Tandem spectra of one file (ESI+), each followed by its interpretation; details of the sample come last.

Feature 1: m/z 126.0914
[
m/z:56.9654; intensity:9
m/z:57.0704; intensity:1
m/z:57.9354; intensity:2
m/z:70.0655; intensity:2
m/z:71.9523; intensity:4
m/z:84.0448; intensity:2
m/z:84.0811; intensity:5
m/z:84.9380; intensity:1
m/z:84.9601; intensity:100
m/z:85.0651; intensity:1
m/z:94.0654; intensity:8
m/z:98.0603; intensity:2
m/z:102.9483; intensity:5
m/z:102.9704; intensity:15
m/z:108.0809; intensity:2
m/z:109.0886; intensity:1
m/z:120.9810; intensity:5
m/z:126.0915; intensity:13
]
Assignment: Composition C7H12NO+; not identified further. Possibly formed in the source. Much of the strong signal is not assigned to this ion. tR 603 s.

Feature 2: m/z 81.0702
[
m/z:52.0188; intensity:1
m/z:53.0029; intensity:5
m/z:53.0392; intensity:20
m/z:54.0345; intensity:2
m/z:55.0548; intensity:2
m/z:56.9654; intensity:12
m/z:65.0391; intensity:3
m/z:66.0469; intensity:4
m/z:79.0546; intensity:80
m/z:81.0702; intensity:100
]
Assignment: Losses from the precursor: C2H4 to 53.0392. Candidate ion formulas, none certain: C6H9+ 0.60. Under C6H9+: fragments: 65.0391 C5H5+, 53.0392 C4H5+. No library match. tR 605 s.

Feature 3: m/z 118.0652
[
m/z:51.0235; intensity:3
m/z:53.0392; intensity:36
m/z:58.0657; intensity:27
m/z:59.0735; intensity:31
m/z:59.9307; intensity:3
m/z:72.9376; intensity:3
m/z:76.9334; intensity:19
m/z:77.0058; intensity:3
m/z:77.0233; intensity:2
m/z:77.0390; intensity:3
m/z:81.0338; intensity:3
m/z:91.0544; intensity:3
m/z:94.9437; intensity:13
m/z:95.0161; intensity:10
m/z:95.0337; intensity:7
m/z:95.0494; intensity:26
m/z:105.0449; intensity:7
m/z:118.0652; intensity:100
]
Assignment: Composition C8H8N+; not identified further. tR 606 s.

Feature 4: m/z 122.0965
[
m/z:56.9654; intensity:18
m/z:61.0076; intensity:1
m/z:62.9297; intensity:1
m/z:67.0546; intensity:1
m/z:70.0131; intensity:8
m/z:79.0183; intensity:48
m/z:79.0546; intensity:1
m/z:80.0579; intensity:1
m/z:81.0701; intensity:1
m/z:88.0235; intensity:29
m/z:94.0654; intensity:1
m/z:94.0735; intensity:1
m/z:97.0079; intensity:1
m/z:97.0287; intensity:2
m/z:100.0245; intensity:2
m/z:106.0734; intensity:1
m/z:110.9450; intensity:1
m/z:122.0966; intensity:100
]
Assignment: Tentative composition C8H12N+. This spectrum alone may not be enough to confirm it. tR 606 s.

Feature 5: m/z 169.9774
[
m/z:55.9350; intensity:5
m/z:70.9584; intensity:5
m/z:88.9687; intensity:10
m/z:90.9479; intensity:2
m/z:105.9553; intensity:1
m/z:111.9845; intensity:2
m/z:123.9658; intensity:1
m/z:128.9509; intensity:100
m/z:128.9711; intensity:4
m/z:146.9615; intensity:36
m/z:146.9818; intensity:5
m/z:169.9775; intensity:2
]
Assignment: Reads as inorganic or metal-containing ion. tR 611 s.

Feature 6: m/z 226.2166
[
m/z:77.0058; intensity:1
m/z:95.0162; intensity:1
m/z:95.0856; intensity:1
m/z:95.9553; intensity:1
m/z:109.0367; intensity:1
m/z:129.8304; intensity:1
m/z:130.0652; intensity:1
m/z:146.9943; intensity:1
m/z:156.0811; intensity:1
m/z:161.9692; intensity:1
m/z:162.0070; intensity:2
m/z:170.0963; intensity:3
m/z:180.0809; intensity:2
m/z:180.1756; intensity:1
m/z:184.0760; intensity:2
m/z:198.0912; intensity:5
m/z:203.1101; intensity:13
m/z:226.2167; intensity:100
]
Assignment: Fragments with one fitting formula: 95.0856 C7H11+. No confident formula. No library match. tR 613 s.

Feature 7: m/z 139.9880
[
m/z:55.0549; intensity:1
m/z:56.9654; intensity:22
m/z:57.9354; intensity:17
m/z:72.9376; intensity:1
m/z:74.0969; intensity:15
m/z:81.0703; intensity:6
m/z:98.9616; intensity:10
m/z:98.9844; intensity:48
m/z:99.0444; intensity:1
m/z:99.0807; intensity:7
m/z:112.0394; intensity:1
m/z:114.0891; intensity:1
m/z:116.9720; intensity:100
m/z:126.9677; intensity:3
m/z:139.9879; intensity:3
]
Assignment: Reads as inorganic or metal-containing ion. tR 619 s.

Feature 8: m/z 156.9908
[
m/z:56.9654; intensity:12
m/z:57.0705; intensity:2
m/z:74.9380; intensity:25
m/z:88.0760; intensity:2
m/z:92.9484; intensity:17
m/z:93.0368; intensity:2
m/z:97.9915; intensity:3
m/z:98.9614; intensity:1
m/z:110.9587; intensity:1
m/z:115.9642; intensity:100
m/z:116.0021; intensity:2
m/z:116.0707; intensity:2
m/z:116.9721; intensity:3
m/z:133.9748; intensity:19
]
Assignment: Reads as inorganic or metal-containing ion. tR 620 s.

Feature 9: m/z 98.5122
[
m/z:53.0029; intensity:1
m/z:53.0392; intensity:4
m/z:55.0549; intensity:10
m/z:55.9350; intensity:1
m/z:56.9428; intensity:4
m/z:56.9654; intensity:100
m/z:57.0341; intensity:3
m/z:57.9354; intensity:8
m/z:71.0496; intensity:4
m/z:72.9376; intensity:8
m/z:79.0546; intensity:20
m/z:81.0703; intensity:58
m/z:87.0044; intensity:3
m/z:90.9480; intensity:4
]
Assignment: No confident formula. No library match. tR 622 s.

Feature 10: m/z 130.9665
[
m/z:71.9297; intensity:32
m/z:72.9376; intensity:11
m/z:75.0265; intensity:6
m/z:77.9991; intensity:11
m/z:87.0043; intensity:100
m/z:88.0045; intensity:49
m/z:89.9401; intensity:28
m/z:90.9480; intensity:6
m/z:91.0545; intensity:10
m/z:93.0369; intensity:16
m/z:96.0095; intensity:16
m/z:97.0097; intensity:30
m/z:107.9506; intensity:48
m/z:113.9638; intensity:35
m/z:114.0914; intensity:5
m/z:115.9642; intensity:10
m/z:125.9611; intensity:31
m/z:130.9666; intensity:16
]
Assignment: Reads as inorganic or metal-containing ion. tR 624 s.

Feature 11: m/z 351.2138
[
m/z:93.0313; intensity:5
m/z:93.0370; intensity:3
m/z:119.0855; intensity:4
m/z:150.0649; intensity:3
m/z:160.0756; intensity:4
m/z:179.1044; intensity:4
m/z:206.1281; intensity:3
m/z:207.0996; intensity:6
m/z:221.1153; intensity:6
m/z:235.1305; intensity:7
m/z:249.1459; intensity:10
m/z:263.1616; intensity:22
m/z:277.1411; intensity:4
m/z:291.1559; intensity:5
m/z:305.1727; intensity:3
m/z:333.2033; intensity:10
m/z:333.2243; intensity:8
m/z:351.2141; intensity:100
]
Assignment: Losses from the precursor: H2O to 333.2033, C2H6O to 305.1727. Fragments with one fitting formula: 119.0855 C9H11+. Candidate ion formulas, none certain: C18H32NaO5+ 0.45. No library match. tR 631 s.

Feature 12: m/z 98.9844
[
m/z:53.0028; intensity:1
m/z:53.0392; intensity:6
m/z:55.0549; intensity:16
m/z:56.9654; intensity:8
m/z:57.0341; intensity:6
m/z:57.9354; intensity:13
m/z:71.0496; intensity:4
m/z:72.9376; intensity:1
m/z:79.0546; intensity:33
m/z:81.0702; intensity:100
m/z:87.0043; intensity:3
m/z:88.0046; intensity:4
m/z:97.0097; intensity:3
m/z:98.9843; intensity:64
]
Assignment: No confident formula. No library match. tR 631 s.

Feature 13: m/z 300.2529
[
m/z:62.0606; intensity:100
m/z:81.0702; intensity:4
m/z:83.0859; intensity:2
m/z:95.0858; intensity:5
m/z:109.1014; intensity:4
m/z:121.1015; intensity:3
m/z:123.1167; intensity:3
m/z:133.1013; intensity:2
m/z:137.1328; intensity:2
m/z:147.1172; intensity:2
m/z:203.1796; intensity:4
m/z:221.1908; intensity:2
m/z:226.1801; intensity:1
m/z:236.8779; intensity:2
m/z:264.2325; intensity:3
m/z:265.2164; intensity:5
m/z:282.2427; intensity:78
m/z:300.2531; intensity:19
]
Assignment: A weak lead: NAE 15:1;O, C17H33NO3, [M+H]+. tR 633 s.
Peak formulas, by exact mass: 62.0606 C2H8NO+; 81.0702 C6H9+; 95.0858 C7H11+; 109.1014 C8H13+ (loss of C9H21NO3); 203.1796 C15H23+ (loss of C2H11NO3); 265.2164 C17H29O2+ (loss of H2O + NH3); 282.2427 C17H32NO2+ (loss of H2O); 300.2531 C17H34NO3+ (precursor)

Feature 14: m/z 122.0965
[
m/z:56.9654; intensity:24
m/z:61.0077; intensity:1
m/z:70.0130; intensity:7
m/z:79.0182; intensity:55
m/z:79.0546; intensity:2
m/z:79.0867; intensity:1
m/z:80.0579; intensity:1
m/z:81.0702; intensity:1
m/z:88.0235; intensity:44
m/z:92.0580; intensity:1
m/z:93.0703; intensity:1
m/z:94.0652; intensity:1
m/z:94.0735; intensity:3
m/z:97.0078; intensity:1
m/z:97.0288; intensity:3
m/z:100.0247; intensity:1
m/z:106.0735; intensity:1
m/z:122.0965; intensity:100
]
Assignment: Tentative composition C8H12N+. This spectrum alone may not be enough to confirm it. Much of the strong signal is not assigned to this ion. tR 636 s.

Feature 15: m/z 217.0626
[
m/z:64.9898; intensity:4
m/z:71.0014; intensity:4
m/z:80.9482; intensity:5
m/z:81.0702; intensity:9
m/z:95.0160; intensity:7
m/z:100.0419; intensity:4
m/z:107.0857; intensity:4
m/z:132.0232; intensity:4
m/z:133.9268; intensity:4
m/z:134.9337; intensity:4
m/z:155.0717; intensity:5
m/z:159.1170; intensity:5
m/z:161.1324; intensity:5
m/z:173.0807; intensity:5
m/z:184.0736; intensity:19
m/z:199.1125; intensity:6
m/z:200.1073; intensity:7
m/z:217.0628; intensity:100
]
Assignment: Fragments with one fitting formula: 107.0857 C8H11+, 81.0702 C6H9+. No confident formula. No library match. tR 637 s.

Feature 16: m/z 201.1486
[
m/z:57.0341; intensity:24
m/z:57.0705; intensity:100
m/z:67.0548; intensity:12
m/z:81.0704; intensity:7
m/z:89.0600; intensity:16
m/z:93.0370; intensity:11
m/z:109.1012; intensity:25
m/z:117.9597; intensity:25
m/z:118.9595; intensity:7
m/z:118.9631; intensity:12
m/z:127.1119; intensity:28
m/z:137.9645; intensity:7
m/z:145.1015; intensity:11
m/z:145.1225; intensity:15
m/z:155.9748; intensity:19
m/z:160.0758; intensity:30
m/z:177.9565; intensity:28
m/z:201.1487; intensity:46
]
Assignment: Composition C11H21O3+; not identified further. tR 638 s.
Peak formulas, by exact mass: 57.0341 C3H5O+ (loss of C8H16O2); 57.0705 C4H9+ (loss of C7H12O3); 67.0548 C5H7+ (loss of C6H14O3); 81.0704 C6H9+ (loss of C5H12O3); 109.1012 C8H13+ (loss of C3H8O3); 127.1119 C8H15O+ (loss of C3H6O2); 145.1225 C8H17O2+ (loss of C3H4O); 201.1487 C11H21O3+ (precursor)

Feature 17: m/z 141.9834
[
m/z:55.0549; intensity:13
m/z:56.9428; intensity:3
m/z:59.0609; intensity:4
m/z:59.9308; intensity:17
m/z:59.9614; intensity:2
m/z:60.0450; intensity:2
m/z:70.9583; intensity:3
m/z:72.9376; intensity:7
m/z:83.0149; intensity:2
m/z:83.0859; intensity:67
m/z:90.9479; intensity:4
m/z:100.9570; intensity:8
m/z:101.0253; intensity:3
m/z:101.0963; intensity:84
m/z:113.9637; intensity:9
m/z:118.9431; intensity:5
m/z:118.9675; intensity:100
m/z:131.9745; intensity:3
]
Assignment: Reads as inorganic or metal-containing ion. tR 640 s.

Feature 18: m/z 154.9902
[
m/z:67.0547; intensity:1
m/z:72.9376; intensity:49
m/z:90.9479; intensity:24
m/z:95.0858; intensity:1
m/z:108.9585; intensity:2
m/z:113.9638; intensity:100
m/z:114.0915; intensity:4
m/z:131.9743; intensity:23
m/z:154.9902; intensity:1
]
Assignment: Reads as inorganic or metal-containing ion. tR 642 s.

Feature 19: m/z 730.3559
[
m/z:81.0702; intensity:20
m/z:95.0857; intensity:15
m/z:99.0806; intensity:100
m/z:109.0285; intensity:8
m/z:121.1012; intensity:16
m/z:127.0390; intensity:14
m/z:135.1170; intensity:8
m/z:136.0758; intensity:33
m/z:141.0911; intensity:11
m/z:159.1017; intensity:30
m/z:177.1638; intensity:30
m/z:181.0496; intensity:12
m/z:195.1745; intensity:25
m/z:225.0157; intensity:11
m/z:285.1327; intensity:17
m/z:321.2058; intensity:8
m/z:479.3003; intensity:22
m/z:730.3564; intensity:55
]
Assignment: Fragments with one fitting formula: 159.1017 C8H15O3+, 141.0911 C8H13O2+, 136.0758 C8H10NO+, 135.1170 C10H15+, 127.0390 C6H7O3+, 121.1012 C9H13+, 109.0285 C6H5O2+, 99.0806 C6H11O+, 95.0857 C7H11+, 81.0702 C6H9+. Often a marker: 136.0758 (tyrosine immonium); isomers are possible. Candidate ion formulas, none certain: C35H57NO13P+ 0.20. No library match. tR 643 s.

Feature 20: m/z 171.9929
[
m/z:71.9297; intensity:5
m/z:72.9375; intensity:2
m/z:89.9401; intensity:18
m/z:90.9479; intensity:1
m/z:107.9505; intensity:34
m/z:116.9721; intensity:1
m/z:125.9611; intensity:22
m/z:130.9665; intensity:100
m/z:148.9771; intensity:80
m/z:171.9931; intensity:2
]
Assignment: Reads as inorganic or metal-containing ion. tR 645 s.

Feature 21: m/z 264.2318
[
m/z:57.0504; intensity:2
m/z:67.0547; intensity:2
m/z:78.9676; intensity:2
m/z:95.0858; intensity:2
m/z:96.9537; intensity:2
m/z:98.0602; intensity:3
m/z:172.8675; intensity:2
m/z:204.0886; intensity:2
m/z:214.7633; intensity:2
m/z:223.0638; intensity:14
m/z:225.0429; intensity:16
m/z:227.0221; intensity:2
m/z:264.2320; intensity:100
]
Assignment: Fragments with one fitting formula: 98.0602 C5H8NO+, 95.0858 C7H11+, 67.0547 C5H7+. No confident formula. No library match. tR 646 s.

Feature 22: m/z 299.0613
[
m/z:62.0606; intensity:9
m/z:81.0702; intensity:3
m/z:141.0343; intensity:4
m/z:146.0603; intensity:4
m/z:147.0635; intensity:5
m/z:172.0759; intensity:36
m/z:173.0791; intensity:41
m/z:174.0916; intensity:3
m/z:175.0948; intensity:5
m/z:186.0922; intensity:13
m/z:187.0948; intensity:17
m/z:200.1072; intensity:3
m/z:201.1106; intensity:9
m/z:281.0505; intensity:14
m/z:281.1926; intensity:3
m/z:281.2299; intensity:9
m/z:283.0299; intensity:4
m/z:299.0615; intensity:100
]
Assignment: Losses from the precursor: H2O to 281.0505. Fragments with one fitting formula: 81.0702 C6H9+, 62.0606 C2H8NO+. No confident formula. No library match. tR 649 s.

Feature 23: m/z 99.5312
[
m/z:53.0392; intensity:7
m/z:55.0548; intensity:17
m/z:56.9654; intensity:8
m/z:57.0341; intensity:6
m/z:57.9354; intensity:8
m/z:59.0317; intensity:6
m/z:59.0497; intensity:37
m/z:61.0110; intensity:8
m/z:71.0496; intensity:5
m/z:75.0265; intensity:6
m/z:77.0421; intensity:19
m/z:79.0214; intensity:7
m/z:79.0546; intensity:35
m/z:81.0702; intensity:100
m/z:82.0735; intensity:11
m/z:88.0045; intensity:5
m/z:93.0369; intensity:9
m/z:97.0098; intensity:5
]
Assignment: No confident formula. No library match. tR 650 s.

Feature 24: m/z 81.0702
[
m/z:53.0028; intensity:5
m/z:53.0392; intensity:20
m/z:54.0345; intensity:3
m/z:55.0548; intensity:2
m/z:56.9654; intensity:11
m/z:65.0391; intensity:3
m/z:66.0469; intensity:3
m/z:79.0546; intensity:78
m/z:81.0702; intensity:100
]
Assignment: Composition C6H9+; not identified further. Possibly formed in the source. tR 652 s.

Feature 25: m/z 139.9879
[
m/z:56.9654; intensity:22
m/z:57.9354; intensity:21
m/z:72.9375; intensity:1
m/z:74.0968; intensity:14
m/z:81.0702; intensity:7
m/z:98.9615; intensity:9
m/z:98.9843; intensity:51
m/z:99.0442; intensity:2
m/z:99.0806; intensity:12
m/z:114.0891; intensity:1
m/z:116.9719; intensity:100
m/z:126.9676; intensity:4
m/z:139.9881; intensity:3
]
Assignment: Reads as inorganic or metal-containing ion. tR 653 s.

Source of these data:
Sample origin: Caenorhabditis elegans
MS platform: Q Exactive HF
Sample: strain: N2 (wild type); genotype: wild type; method: positive mode, MS2 top10; material: worm body (endo-metabolome)
Study: Serotonin biosynthesis and metabolism in C. elegans
Tags: metabolomics, C. elegans, serotonin, tryptophan hydroxylase, phenylalanine hydroxylase, biosynthesis
